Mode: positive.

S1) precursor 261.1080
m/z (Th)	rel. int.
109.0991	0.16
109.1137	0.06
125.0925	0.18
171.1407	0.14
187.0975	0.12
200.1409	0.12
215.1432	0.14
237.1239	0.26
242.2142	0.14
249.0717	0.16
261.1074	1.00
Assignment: Ion formula probably C13H18NaO4+. Another ion of the same compound would help confirm this. Retention 243 s.

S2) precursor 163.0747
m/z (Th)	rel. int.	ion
90.9990	0.34
105.0320	0.72	C7H5O+ loss of C3H6O
121.0677	0.56
127.0658	0.25
131.0493	0.43	C9H7O+ loss of CH4O
163.0743	1.00	precursor
Assignment: Ion formula probably C10H11O2+. Retention 249 s.
Chance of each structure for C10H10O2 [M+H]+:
  0.29 2-methoxy-3-methylidene-1-benzofuran, C=C1c2ccccc2OC1OC
  0.04 Benzoylacetone, CC(=O)CC(=O)c1ccccc1
  0.67 none of these

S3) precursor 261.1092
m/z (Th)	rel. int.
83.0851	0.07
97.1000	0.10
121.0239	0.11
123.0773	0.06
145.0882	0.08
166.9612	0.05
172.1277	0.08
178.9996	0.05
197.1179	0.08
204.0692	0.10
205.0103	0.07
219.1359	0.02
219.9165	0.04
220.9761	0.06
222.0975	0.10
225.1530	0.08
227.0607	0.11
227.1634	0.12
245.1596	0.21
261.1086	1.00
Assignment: Ion formula probably C13H18NaO4+. This scan alone may not settle the call. Retention 250 s.

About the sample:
Sample origin: Homo sapiens
Mass spectrometer: maXis
Method: C18 positive ESI, maXis Q-TOF
Clinical group: healthy
Treatment: personal products resumed
Material: skin swab, Face
Time: week 8
Project: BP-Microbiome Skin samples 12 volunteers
